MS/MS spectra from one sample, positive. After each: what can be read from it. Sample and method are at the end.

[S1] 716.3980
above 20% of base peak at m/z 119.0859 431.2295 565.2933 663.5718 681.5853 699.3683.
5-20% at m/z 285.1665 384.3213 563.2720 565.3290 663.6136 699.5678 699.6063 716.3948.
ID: Formula candidates: C39H58NO11+, score 0.24. Fragments with one fitting formula: 119.0859 C9H11+. Eluted at 555 s.

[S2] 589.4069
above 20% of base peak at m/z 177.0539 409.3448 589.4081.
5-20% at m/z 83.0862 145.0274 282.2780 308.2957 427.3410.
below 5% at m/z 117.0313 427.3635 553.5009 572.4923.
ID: Ion formula probably C35H57O7+. This ion alone may not settle the call. Eluted at 547 s.

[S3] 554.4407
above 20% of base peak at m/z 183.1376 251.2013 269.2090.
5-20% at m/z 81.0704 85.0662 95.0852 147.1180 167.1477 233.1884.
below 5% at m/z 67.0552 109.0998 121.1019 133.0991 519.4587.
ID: C32H60NO6+; most likely C32H56O6 as [M+NH4]+. No structure assigned. Eluted at 549 s.

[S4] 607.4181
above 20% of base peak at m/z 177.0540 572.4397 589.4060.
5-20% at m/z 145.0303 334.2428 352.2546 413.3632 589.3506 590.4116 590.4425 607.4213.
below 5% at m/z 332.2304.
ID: Ion formula probably C35H59O8+. This ion alone may not settle the call. Eluted at 547 s.

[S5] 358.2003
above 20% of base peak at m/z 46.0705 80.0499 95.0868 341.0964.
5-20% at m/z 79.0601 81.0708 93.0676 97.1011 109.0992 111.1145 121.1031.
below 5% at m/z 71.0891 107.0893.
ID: Ion formula probably C21H28NO4+. This scan alone may not settle the call. Eluted at 552 s.

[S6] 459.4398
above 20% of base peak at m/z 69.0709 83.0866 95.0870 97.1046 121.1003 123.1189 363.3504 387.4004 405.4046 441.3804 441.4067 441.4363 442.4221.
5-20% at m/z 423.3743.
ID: Ion formula probably C28H59O4+. Eluted at 545 s.

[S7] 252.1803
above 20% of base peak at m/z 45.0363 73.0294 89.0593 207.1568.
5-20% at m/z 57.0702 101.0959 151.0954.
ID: Tentatively 2-[2-(2-butoxyethoxy)ethoxy]ethyl formate, CCCCOCCOCCOCCOC=O (C11H22O5, [M+NH4]+). Class: Carboxylic acids and derivatives. Eluted at 549 s.
Possible structures for C11H22O5 [M+NH4]+ (probability): 2-[2-(2-butoxyethoxy)ethoxy]ethyl formate, CCCCOCCOCCOCCOC=O 0.52 | not listed 0.48

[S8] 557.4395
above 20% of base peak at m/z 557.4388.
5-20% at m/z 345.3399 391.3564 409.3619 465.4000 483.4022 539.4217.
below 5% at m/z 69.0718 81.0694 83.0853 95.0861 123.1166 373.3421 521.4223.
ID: Precursor loses 2 H2O to 521.4223. Fragments with one fitting formula: 95.0861 C7H11+, 83.0853 C6H11+. Eluted at 551 s.

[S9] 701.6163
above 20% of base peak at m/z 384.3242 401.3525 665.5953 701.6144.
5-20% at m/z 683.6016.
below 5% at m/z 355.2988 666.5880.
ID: Tentatively CCCCCCC(O)CCCCCCCCCCC(=O)NCc1cccc(CNC(=O)CCCCCCCCCCC(O)CCCCCC)c1 or a related isomer (C44H80N2O4, [M+H]+). Class: Fatty Acyls. Eluted at 547 s.
Possible structures for C44H80N2O4 [M+H]+ (probability): CCCCCCC(O)CCCCCCCCCCC(=O)NCc1cccc(CNC(=O)CCCCCCCCCCC(O)CCCCCC)c1 0.55 | CCCCCCC(O)CCCCCCCCCCC(=O)NCc1ccc(CNC(=O)CCCCCCCCCCC(O)CCCCCC)cc1 0.05 | not listed 0.40

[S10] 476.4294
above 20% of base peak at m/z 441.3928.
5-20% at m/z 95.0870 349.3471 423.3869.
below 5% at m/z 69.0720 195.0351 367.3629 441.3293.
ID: Probably MG 24:0;O, C27H54O5, as [M+NH4]+. Eluted at 547 s.

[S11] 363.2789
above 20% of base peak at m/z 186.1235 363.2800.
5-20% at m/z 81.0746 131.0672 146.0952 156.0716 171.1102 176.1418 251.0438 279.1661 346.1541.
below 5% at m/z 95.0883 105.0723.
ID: Ion formula C25H35N2+; adduct and structure open. This scan alone may not settle the call. Eluted at 548 s.

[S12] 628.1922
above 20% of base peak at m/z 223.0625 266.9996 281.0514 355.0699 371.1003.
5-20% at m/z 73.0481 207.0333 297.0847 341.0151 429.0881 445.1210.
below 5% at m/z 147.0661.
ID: No confident match or formula. Eluted at 547 s.

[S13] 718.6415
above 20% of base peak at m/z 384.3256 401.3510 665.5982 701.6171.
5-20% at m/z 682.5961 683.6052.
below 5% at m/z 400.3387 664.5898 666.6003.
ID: C44H84N3O4+; most likely C44H80N2O4 as [M+NH4]+. No structure assigned. Eluted at 548 s.
Possible structures for C44H80N2O4 [M+NH4]+ (probability): CCCCCCC(O)CCCCCCCCCCC(=O)NCc1cccc(CNC(=O)CCCCCCCCCCC(O)CCCCCC)c1 0.30 | CCCCCCC(O)CCCCCCCCCCC(=O)NCc1ccc(CNC(=O)CCCCCCCCCCC(O)CCCCCC)cc1 0.08 | not listed 0.62

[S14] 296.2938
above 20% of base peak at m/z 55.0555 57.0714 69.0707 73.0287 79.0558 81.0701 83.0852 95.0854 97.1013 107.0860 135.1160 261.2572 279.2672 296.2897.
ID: Precursor loses NH3 to 279.2672, H2O + NH3 to 261.2572. Fragments with one fitting formula: 97.1013 C7H13+, 95.0854 C7H11+, 83.0852 C6H11+, 81.0701 C6H9+, 73.0287 C3H5O2+, 69.0707 C5H9+, 55.0555 C4H7+. Eluted at 546 s.

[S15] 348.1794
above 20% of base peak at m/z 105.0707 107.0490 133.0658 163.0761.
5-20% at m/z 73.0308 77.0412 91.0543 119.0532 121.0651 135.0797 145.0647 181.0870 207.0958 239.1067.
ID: C19H26NO5+; most likely C19H22O5 as [M+NH4]+. No structure assigned. Eluted at 550 s.
Possible structures for C19H22O5 [M+NH4]+ (probability): OCC(O)COc1ccc(Cc2ccc(OCC3CO3)cc2)cc1 0.14 | OCC(O)COc1ccccc1Cc1ccccc1OCC1CO1 0.06 | OCC(O)COc1ccccc1Cc1ccc(OCC2CO2)cc1 0.05 | not listed 0.75

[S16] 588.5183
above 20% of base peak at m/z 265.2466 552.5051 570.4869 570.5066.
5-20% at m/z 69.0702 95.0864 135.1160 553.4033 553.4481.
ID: Ion formula probably C34H70NO6+. Eluted at 556 s.
Possible structures for C34H69NO6 [M+H]+ (probability): N-(1,3,11,12,18-pentahydroxyoctadecan-2-yl)hexadecanamide, CCCCCCCCCCCCCCCC(=O)NC(CO)C(O)CCCCCCCC(O)C(O)CCCCCCO 0.14 | CCCCCCCCCCCCCCCC(=O)N(CCCCCCCCCCCC)CC(O)C(O)C(O)C(O)CO 0.03 | not listed 0.83

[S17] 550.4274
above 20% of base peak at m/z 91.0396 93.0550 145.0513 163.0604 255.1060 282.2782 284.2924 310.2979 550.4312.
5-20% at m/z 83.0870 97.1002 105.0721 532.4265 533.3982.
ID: Ion formula probably C29H60NO8+. This scan alone may not settle the call. Eluted at 557 s.

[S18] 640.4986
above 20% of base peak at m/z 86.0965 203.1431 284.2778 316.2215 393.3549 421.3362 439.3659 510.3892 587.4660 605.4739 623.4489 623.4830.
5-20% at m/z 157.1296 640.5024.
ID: Fragments with one fitting formula: 86.0965 C5H12N+. Possible markers: 86.0965 (leucine or isoleucine immonium). Eluted at 552 s.

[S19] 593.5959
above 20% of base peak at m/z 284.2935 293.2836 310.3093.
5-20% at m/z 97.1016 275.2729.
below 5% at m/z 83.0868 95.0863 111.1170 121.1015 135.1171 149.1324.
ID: Ion formula probably C38H77N2O2+. Eluted at 559 s.

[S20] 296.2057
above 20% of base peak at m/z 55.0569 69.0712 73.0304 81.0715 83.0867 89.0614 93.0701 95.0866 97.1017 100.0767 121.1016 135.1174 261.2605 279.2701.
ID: Formula candidates: C13H30NO6+, score 0.22. Fragments with one fitting formula: 135.1174 C10H15+, 121.1016 C9H13+, 100.0767 C5H10NO+, 97.1017 C7H13+, 95.0866 C7H11+, 93.0701 C7H9+, 83.0867 C6H11+, 69.0712 C5H9+. Eluted at 549 s.

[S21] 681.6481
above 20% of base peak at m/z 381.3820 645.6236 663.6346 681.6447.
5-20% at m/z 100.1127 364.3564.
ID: C42H85N2O4+; most likely C42H84N2O4 as [M+H]+. No structure assigned. Eluted at 554 s.

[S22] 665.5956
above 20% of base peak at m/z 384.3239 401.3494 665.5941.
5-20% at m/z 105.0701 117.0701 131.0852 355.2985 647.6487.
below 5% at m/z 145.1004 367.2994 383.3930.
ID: Fragments with one fitting formula: 117.0701 C9H9+, 105.0701 C8H9+. Eluted at 553 s.

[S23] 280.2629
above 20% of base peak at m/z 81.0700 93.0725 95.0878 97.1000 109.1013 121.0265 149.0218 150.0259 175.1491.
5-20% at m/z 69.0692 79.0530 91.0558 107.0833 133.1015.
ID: Ion formula C18H34NO+; adduct and structure open. This scan alone may not settle the call. Some main peaks are unassigned, so the spectrum may be mixed. Eluted at 546 s.

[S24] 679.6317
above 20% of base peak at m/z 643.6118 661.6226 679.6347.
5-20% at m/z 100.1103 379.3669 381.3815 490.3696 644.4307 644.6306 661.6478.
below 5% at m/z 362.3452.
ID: Formula candidates: C42H83N2O4+, score 0.84. If right, neutral C42H82N2O4, [M+H]+. Precursor loses H2O to 661.6226, 2 H2O to 643.6118. Eluted at 546 s.

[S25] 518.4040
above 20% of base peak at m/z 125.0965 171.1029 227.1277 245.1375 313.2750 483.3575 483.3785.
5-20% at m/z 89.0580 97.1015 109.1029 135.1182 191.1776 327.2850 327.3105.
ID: Ion formula probably C28H56NO7+. Eluted at 548 s.

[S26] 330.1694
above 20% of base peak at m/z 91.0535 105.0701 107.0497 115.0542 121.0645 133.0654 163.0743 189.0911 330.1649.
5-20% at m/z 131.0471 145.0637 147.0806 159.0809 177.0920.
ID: Tentatively c1cc(OCC2CO2)ccc1Cc1ccc(OCC2CO2)cc1 or a related isomer (C19H20O4, [M+NH4]+). Eluted at 546 s.
Possible structures for C19H20O4 [M+NH4]+ (probability): c1cc(OCC2CO2)ccc1Cc1ccc(OCC2CO2)cc1 0.30 | c1ccc(OCC2CO2)c(Cc2ccccc2OCC2CO2)c1 0.12 | c1ccc(OCC2CO2)c(Cc2ccc(OCC3CO3)cc2)c1 0.07 | not listed 0.51

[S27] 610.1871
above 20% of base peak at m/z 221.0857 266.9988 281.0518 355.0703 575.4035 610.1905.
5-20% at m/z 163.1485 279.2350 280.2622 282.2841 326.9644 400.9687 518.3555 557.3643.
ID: Fragments with one fitting formula: 163.1485 C12H19+. Eluted at 545 s.

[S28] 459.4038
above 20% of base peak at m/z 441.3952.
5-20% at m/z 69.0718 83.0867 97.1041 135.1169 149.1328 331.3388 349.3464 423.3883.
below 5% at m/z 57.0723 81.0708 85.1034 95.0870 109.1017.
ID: Probably MG 24:0;O, C27H54O5, as [M+H]+. Eluted at 550 s.

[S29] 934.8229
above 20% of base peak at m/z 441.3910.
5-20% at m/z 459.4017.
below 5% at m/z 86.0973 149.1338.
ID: Ion formula C54H112NO10+; adduct and structure open. This ion alone may not settle the call. Eluted at 552 s.

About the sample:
Source given for the study: unidentified soil organisms
Mass spectrometer: TripleTOF 5600
Method: positive mode, TripleTOF 5600
Material: soil
Dataset: Nitrogen deposition soil samples
